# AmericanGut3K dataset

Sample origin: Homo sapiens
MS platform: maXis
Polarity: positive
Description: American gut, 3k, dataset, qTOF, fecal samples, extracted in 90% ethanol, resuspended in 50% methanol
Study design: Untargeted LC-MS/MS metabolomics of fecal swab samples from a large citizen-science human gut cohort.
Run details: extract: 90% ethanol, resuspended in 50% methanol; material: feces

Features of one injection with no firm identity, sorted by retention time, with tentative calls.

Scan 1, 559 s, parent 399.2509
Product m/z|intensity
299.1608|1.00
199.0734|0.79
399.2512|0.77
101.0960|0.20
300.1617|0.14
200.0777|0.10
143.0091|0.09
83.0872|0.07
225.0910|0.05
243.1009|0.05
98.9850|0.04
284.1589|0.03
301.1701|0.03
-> [M+H]+ of C18H39O7P, probably Tri(butoxyethyl)phosphate, CCCCOCCOP(=O)(OCCOCCCC)OCCOCCCC. Class: Organic phosphoric acids and derivatives. A better scan would help confirm this. (p = 0.89).
Ranked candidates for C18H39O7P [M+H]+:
  Tri(butoxyethyl)phosphate, CCCCOCCOP(=O)(OCCOCCCC)OCCOCCCC 0.89
  none of these 0.11
Annotated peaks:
  101.0960 C6H13O+ (piece *CCOCCCC)
  143.0091 C2H8O5P+
  199.0734 C6H16O5P+
  299.1608 C12H28O6P+ (piece *OP(=O)(OCCOCCCC)OCCOCCCC)
  399.2512 C18H40O7P+ precursor

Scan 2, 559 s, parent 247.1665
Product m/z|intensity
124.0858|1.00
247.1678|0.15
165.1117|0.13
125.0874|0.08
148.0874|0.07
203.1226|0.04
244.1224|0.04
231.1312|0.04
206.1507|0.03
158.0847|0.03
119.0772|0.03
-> Ion formula probably C12H19N6+. A better scan would help confirm this. (p = 0.90).
Annotated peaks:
  124.0858 C6H10N3+
  148.0874 C8H10N3+ (loss of C4H9N3)
  247.1678 C12H19N6+ precursor

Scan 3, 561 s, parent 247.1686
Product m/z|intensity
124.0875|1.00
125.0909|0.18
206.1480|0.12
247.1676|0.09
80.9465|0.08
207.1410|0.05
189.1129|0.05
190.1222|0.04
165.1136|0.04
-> Ion formula probably C16H23O2+. (p = 0.54)

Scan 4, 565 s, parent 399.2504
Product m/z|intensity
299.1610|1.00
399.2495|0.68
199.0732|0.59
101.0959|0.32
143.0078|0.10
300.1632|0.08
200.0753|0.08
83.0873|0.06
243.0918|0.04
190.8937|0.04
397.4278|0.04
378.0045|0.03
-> [M+H]+ of C18H39O7P, probably Tri(butoxyethyl)phosphate, CCCCOCCOP(=O)(OCCOCCCC)OCCOCCCC. Class: Organic phosphoric acids and derivatives. A better scan would help confirm this. (p = 0.89).
Ranked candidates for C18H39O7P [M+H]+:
  Tri(butoxyethyl)phosphate, CCCCOCCOP(=O)(OCCOCCCC)OCCOCCCC 0.89
  none of these 0.11
Annotated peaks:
  101.0959 C6H13O+ (piece *CCOCCCC)
  199.0732 C6H16O5P+
  299.1610 C12H28O6P+ (piece *OP(=O)(OCCOCCCC)OCCOCCCC)
  399.2495 C18H40O7P+ precursor

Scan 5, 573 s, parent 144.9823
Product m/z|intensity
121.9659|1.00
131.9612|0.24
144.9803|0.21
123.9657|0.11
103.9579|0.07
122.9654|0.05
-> Ion formula probably C2H7ClO3P+. A better scan would help confirm this. Much of the strong signal is not assigned to this ion.

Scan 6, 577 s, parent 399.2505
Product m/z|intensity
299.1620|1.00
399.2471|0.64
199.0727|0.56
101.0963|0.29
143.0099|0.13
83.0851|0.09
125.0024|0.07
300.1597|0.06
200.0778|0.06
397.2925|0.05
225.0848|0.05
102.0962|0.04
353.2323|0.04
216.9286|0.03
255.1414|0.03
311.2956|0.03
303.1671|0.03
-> [M+H]+ of C18H39O7P, probably Tri(butoxyethyl)phosphate, CCCCOCCOP(=O)(OCCOCCCC)OCCOCCCC. Class: Organic phosphoric acids and derivatives. A better scan would help confirm this. (p = 0.89).
Ranked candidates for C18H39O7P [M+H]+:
  Tri(butoxyethyl)phosphate, CCCCOCCOP(=O)(OCCOCCCC)OCCOCCCC 0.89
  none of these 0.11
Annotated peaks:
  83.0851 C6H11+
  101.0963 C6H13O+ (piece *CCOCCCC)
  143.0099 C2H8O5P+
  199.0727 C6H16O5P+
  299.1620 C12H28O6P+ (piece *OP(=O)(OCCOCCCC)OCCOCCCC)
  399.2471 C18H40O7P+ precursor

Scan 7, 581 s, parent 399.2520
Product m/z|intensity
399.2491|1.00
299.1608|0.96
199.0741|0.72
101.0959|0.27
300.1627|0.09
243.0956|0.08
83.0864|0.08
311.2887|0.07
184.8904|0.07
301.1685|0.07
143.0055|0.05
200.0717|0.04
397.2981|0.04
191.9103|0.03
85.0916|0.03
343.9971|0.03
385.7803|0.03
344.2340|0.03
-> [M+H]+ of C18H39O7P, probably Tri(butoxyethyl)phosphate, CCCCOCCOP(=O)(OCCOCCCC)OCCOCCCC. Class: Organic phosphoric acids and derivatives. A better scan would help confirm this. (p = 0.89).
Ranked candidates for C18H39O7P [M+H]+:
  Tri(butoxyethyl)phosphate, CCCCOCCOP(=O)(OCCOCCCC)OCCOCCCC 0.89
  none of these 0.11
Annotated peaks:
  83.0864 C6H11+
  101.0959 C6H13O+ (piece *CCOCCCC)
  299.1608 C12H28O6P+ (piece *OP(=O)(OCCOCCCC)OCCOCCCC)
  399.2491 C18H40O7P+ precursor

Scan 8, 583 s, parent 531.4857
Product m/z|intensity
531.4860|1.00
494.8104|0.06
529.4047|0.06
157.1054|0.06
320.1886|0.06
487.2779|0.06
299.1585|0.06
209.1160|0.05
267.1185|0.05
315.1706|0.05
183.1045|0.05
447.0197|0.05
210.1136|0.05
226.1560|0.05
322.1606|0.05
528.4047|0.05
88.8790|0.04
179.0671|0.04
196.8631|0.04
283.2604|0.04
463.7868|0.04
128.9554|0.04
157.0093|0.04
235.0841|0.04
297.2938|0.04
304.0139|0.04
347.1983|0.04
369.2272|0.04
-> Ion formula probably C32H64N2NaO2+. This ion alone may not settle the call.

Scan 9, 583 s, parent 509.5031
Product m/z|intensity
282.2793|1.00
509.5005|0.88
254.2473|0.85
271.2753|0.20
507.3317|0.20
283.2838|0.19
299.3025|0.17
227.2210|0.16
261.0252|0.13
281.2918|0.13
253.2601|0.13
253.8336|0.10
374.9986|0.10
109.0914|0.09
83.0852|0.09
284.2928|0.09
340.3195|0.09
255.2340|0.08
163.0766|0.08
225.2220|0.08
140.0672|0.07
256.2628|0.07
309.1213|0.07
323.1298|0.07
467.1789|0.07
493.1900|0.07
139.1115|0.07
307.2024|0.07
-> Ion formula probably C32H65N2O2+. A better scan would help confirm this. (p = 0.79).
Annotated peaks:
  83.0852 C6H11+
  139.1115 C9H15O+
  225.2220 C15H29O+
  254.2473 C16H32NO+
  256.2628 C16H34NO+
  271.2753 C16H35N2O+
  282.2793 C18H36NO+
  284.2928 C18H38NO+
  340.3195 C21H42NO2+
  509.5005 C32H65N2O2+ precursor

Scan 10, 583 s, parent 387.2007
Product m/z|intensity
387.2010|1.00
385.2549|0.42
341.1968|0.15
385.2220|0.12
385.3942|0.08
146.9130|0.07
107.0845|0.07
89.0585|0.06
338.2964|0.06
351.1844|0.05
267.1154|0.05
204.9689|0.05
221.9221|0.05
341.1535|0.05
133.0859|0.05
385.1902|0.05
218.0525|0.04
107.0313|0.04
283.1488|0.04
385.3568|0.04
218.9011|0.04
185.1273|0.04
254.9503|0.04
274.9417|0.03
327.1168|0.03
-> Small ions: 133.0859 C6H13O3+, 107.0845 C8H11+, 89.0585 C4H9O2+. Formula: undetermined. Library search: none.

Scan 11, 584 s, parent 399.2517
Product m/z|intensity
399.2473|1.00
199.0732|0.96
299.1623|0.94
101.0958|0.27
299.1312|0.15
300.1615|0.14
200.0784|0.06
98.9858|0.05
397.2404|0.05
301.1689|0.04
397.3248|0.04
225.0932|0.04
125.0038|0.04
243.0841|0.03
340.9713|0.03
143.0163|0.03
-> [M+H]+ of C18H39O7P, probably Tri(butoxyethyl)phosphate, CCCCOCCOP(=O)(OCCOCCCC)OCCOCCCC. Class: Organic phosphoric acids and derivatives. A better scan would help confirm this. (p = 0.89).
Ranked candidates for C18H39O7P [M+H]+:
  Tri(butoxyethyl)phosphate, CCCCOCCOP(=O)(OCCOCCCC)OCCOCCCC 0.89
  none of these 0.11
Annotated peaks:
  101.0958 C6H13O+ (piece *CCOCCCC)
  199.0732 C6H16O5P+
  299.1623 C12H28O6P+ (piece *OP(=O)(OCCOCCCC)OCCOCCCC)
  399.2473 C18H40O7P+ precursor

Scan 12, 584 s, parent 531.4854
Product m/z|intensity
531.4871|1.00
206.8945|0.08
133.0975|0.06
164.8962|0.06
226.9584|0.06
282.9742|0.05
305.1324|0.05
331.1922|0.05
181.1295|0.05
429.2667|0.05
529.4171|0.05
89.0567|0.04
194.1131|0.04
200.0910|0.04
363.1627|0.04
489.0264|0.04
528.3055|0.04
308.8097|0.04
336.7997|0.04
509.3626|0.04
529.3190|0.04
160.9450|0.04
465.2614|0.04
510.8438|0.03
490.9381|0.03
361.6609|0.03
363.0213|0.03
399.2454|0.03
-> Ion formula probably C32H64N2NaO2+. This ion alone may not settle the call.

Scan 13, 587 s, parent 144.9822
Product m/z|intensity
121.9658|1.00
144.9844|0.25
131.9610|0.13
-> Likely inorganic or metal-containing ion. (p = 0.80)

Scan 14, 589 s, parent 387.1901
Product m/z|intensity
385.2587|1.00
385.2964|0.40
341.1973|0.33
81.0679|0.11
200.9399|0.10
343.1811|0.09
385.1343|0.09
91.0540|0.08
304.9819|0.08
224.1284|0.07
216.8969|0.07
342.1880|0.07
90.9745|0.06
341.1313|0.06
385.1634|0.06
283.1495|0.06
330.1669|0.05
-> Ion formula probably C21H27N2O5+. A better scan would help confirm this.

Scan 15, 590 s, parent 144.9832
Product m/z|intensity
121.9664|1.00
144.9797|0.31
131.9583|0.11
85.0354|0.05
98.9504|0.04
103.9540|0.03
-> Ion formula probably C5H2N2NaS+. A better scan would help confirm this. Much of the strong signal is not assigned to this ion.

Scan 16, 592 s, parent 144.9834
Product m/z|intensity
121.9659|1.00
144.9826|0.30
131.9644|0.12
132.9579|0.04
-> Reads as chromium adduct ion (CrC2H7NO3+). (p = 0.86)

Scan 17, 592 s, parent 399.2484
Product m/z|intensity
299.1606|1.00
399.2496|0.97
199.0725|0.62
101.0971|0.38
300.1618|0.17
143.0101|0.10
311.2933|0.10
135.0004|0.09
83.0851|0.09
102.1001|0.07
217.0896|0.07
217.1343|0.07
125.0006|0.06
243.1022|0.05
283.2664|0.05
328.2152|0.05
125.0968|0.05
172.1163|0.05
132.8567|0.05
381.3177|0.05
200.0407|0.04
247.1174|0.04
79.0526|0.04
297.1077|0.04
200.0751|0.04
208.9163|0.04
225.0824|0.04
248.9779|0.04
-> [M+H]+ of C18H39O7P, probably Tri(butoxyethyl)phosphate, CCCCOCCOP(=O)(OCCOCCCC)OCCOCCCC. Class: Organic phosphoric acids and derivatives. A better scan would help confirm this. (p = 0.87).
Ranked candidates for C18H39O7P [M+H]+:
  Tri(butoxyethyl)phosphate, CCCCOCCOP(=O)(OCCOCCCC)OCCOCCCC 0.87
  none of these 0.13
Annotated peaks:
  83.0851 C6H11+
  125.0968 C8H13O+
  143.0101 C2H8O5P+
  199.0725 C6H16O5P+
  299.1606 C12H28O6P+ (piece *OP(=O)(OCCOCCCC)OCCOCCCC)
  399.2496 C18H40O7P+ precursor

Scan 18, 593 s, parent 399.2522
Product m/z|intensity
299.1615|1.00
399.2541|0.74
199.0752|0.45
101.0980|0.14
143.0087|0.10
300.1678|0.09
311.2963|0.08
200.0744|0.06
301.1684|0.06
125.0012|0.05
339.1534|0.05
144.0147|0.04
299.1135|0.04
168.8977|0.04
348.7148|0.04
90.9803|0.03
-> Formula: undetermined. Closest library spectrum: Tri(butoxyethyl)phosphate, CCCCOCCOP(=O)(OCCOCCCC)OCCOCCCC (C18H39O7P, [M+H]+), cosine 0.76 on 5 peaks; too weak to name it.

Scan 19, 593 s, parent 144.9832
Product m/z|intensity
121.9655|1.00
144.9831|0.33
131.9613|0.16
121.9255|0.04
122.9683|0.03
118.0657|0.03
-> Ion formula probably C5H2N2NaS+. A better scan would help confirm this. Much of the strong signal is not assigned to this ion.
